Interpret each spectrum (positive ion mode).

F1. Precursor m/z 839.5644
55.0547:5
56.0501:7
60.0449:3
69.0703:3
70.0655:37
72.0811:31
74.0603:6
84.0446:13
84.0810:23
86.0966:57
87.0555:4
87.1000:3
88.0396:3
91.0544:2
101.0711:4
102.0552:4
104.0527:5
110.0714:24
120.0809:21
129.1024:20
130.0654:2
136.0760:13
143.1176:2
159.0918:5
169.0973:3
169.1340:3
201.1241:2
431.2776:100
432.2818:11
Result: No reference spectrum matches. Formula: undetermined. By mass alone: 136.0760 C8H10NO+, 129.1024 C6H13N2O+, 120.0809 C8H10N+, 110.0714 C5H8N3+, 86.0966 C5H12N+, 84.0810 C5H10N+, 84.0446 C4H6NO+, 74.0603 C3H8NO+, 72.0811 C4H10N+, 70.0655 C4H8N+, 56.0501 C3H6N+. Elutes at 280 s.

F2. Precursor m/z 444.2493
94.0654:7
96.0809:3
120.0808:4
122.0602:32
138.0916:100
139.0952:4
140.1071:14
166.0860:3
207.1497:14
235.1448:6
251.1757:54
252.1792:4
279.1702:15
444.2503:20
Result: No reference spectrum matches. Formula candidates: C24H34N3O5+, score 0.84. The first would be C24H33N3O5 as [M+H]+. If C24H34N3O5+: peaks explained: 279.1702 C15H23N2O3+, 251.1757 C14H23N2O2+, 235.1448 C13H19N2O2+, 207.1497 C12H19N2O+, 140.1071 C8H14NO+, 138.0916 C8H12NO+, 122.0602 C7H8NO+, 120.0808 C8H10N+, 94.0654 C6H8N+. Elutes at 281 s.

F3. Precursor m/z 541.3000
59.0497:9 = C3H7O+
70.0654:8 = C4H8N+
72.0811:7 = C4H10N+
84.0811:5 = C5H10N+
85.1048:4
86.0966:16 = C5H12N+
116.0707:40 = C5H10NO2+
120.0811:24 = C8H10N+
122.0601:15 = C7H8NO+
131.0700:9 = C6H11O3+
138.0914:71 = C8H12NO+
140.1070:21 = C8H14NO+
207.1491:20 = C12H19N2O+
231.0413:4
231.1174:4
235.1454:8 = C13H19N2O2+
251.1760:100 = C14H23N2O2+
252.1784:6
263.1401:18 = C14H19N2O3+
279.1714:40 = C15H23N2O3+
283.6898:4
390.9066:4
419.2063:4
426.2379:16 = C24H32N3O4+
445.2044:7
460.7219:4
541.3048:5 = C29H41N4O6+ (precursor)
Result: C29H41N4O6+; most likely C29H40N4O6 as [M+H]+. No structure assigned. (p = 0.74). Elutes at 281 s.

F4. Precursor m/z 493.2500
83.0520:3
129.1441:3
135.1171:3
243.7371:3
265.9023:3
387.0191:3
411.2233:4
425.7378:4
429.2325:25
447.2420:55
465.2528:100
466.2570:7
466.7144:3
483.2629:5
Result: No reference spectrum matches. Formula candidates: C32H33N2O3+, score 0.46. Elutes at 282 s.

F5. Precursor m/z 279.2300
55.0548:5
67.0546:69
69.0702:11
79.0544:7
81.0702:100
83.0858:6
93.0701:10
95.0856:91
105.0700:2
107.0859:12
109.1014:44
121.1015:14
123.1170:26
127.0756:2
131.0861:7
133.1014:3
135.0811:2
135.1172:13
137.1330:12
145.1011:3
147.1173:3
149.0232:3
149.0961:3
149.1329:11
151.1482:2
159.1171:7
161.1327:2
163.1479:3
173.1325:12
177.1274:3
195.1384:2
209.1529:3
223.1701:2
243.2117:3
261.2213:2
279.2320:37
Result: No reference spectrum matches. Formula: undetermined. By mass alone: 95.0856 C7H11+, 83.0858 C6H11+, 79.0544 C6H7+, 69.0702 C5H9+, 67.0546 C5H7+, 55.0548 C4H7+. Elutes at 289 s.

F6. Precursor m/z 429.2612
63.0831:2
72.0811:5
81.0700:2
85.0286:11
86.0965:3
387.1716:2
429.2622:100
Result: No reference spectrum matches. Formula: undetermined. By mass alone: 86.0965 C5H12N+, 85.0286 C4H5O2+, 81.0700 C6H9+, 72.0811 C4H10N+. Elutes at 291 s.

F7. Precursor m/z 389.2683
81.0702:7 = C6H9+
93.0700:9 = C7H9+
95.0857:9 = C7H11+
105.0699:5 = C8H9+
107.0856:9 = C8H11+
109.1014:5 = C8H13+
119.0855:6 = C9H11+
121.1012:6 = C9H13+
123.0806:5 = C8H11O+
131.0857:5 = C10H11+
133.1014:8 = C10H13+
135.0806:4 = C9H11O+
135.1173:8 = C10H15+
143.0858:3 = C11H11+
145.1015:7 = C11H13+
147.1169:7 = C11H15+
149.0964:4 = C10H13O+
157.1015:9 = C12H13+
159.1166:9 = C12H15+
161.0963:4 = C11H13O+
163.1120:5 = C11H15O+
171.1167:4 = C13H15+
173.1325:6 = C13H17+
175.1120:11 = C12H15O+
177.1275:5 = C12H17O+
185.1333:3 = C14H17+
189.1275:4 = C13H17O+
197.1329:3 = C15H17+
199.1488:3 = C15H19+
211.1486:5 = C16H19+
229.1594:4 = C16H21O+
317.2267:3 = C24H29+
335.2380:13 = C24H31O+
353.2483:21 = C24H33O2+
371.2592:13 = C24H35O3+
389.2693:100 = C24H37O4+ (precursor)
Result: Tentatively 3,6-Diketocholanic acid, CC(CCC(=O)O)C1CCC2C3CC(=O)C4CC(=O)CCC4(C)C3CCC12C or a related isomer (C24H36O4, [M+H]+). Class: Steroids and steroid derivatives. (p = 0.57). Elutes at 291 s.
Structure candidates for C24H36O4 [M+H]+, most likely first: 3beta-Hydroxy-7-oxochol-5-en-24-oic Acid, CC(CCC(=O)O)C1CCC2C3C(=O)C=C4CC(O)CCC4(C)C3CCC12C (0.25) | 3,6-Diketocholanic acid, CC(CCC(=O)O)C1CCC2C3CC(=O)C4CC(=O)CCC4(C)C3CCC12C (0.12) | CC(CCC(=O)O)C1CCC2C3CCC4CC(=O)C(=O)CC4(C)C3CCC12C (0.05) | 3beta-Hydroxy-11-oxo-5beta-chol-8-en-24-oic Acid, CC(CCC(=O)O)C1CCC2C3=C(C(=O)CC21C)C1(C)CCC(O)CC1CC3 (0.04) | not listed (0.54)

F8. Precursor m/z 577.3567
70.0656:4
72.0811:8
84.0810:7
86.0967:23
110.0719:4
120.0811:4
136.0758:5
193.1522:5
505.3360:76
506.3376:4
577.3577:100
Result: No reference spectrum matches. Formula candidates: C28H50N4NaO7+, score 0.24. By mass alone: 136.0758 C8H10NO+, 120.0811 C8H10N+, 86.0967 C5H12N+, 84.0810 C5H10N+, 72.0811 C4H10N+. Elutes at 294 s.

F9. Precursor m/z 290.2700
56.0500:3 = C3H6N+
58.0655:3 = C3H8N+
71.0860:3 = C5H11+
74.0603:9 = C3H8NO+
81.0504:1
88.0759:11 = C4H10NO+
105.0705:2 = C8H9+
118.0863:3 = C5H12NO2+
122.0813:8 = C4H12NO3+
177.1764:2
242.2479:35 = C15H32NO+
243.2509:2
272.2591:2 = C16H34NO2+
290.2690:100 = C16H36NO3+ (precursor)
Result: C16H36NO3+; most likely C16H35NO3 as [M+H]+. No structure assigned. Class: Organonitrogen compounds. (p = 0.89). Elutes at 300 s.
Structure candidates for C16H35NO3 [M+H]+, most likely first: N,N-bis(2-hydroxyethyl)dodecan-1-amine oxide, CCCCCCCCCCCC[N+]([O-])(CCO)CCO (0.49) | not listed (0.51)

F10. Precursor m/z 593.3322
86.0966:2
124.0759:10 = C7H10NO+
180.1021:100 = C10H14NO2+
181.1061:5
303.1702:38 = C17H23N2O3+
304.1730:4
343.1662:3
344.1740:4
468.2498:2
Result: [M+H]+ of C33H44N4O6; best candidate, uncertain: Urobilinogen, CCC1=C(C)C(Cc2[nH]c(Cc3[nH]c(CC4NC(=O)C(C)=C4CC)c(C)c3CCC(=O)O)c(CCC(=O)O)c2C)NC1=O. Class: Tetrapyrroles and derivatives. (p = 0.70). Elutes at 301 s.
Structure candidates for C33H44N4O6 [M+H]+, most likely first: Urobilinogen, CCC1=C(C)C(Cc2[nH]c(Cc3[nH]c(CC4NC(=O)C(C)=C4CC)c(C)c3CCC(=O)O)c(CCC(=O)O)c2C)NC1=O (0.70) | CCC1=C(C)C(Cc2[nH]c(Cc3[nH]c(CC4NC(=O)C(CC)=C4C)c(C)c3CCC(=O)O)c(CCC(=O)O)c2C)NC1=O (0.06) | not listed (0.24)

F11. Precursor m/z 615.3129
56.0499:4
70.0655:15 = C4H8N+
72.0810:16 = C4H10N+
84.0810:5 = C5H10N+
86.0964:29 = C5H12N+
102.0122:4
110.0713:7 = C5H8N3+
120.0815:5 = C8H10N+
129.1026:5 = C6H13N2O+
146.0572:7
202.0839:71 = C10H13NNaO2+
202.1363:4
215.1779:4
313.1522:100
314.1543:5
325.1530:43 = C17H22N2NaO3+
Result: [M+Na]+ of C33H44N4O6; best candidate, uncertain: Urobilinogen, CCC1=C(C)C(Cc2[nH]c(Cc3[nH]c(CC4NC(=O)C(C)=C4CC)c(C)c3CCC(=O)O)c(CCC(=O)O)c2C)NC1=O. Class: Tetrapyrroles and derivatives. (p = 0.55). Elutes at 303 s.
Structure candidates for C33H44N4O6 [M+Na]+, most likely first: Urobilinogen, CCC1=C(C)C(Cc2[nH]c(Cc3[nH]c(CC4NC(=O)C(C)=C4CC)c(C)c3CCC(=O)O)c(CCC(=O)O)c2C)NC1=O (0.55) | CCC1=C(C)C(Cc2[nH]c(Cc3[nH]c(CC4NC(=O)C(CC)=C4C)c(C)c3CCC(=O)O)c(CCC(=O)O)c2C)NC1=O (0.10) | not listed (0.35)

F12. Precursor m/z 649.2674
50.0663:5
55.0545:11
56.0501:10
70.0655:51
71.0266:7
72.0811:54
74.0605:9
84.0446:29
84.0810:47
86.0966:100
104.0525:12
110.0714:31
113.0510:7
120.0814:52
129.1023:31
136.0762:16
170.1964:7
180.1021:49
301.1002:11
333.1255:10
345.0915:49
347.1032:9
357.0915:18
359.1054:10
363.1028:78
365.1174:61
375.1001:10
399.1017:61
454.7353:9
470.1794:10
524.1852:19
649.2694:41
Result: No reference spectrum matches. Formula: undetermined. By mass alone: 136.0762 C8H10NO+, 129.1023 C6H13N2O+, 120.0814 C8H10N+, 110.0714 C5H8N3+, 86.0966 C5H12N+, 84.0810 C5H10N+, 84.0446 C4H6NO+, 74.0605 C3H8NO+, 72.0811 C4H10N+, 70.0655 C4H8N+, 56.0501 C3H6N+, 55.0545 C4H7+. Elutes at 305 s.

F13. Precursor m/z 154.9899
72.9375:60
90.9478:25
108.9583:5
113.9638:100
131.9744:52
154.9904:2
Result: Likely inorganic or metal-containing ion. (p = 0.80). Elutes at 310 s.

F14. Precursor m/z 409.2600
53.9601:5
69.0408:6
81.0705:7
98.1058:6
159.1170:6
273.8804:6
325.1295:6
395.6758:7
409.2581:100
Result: Tentative composition C24H33N4O2+. This scan alone may not settle the call. Elutes at 313 s.

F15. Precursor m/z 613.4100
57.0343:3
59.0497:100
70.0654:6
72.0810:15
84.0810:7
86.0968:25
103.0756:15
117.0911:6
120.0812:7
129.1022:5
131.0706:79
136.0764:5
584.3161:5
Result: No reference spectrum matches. Formula: undetermined. By mass alone: 136.0764 C8H10NO+, 131.0706 C6H11O3+, 120.0812 C8H10N+, 117.0911 C6H13O2+, 103.0756 C5H11O2+, 86.0968 C5H12N+, 84.0810 C5H10N+, 72.0810 C4H10N+, 70.0654 C4H8N+, 59.0497 C3H7O+. Elutes at 313 s.

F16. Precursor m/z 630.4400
55.0110:2
55.0546:3
56.0500:5
59.0497:100 = C3H7O+
70.0239:3
70.0654:14
72.0812:24
74.0603:3
83.9958:2
84.0447:6
84.0811:17
86.0965:24
102.0551:3
103.0755:15 = C5H11O2+
117.0912:14 = C6H13O2+
120.0808:11
129.1023:13
131.0704:97 = C6H11O3+
136.0760:11
170.8131:2
189.1121:3
207.8322:3
255.9628:2
596.4108:3
Result: Tentative composition C30H64NO12+. (p = 0.57). Elutes at 314 s.

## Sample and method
Species: Mus musculus
Instrument: Q Exactive
Preparation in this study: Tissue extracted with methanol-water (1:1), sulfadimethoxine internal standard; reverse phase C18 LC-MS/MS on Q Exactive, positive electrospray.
Extract: methanol-water (1:1)
Method: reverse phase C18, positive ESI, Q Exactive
Title: ABX 3D Mouse Plates 1-16
Tags: 3DMouse
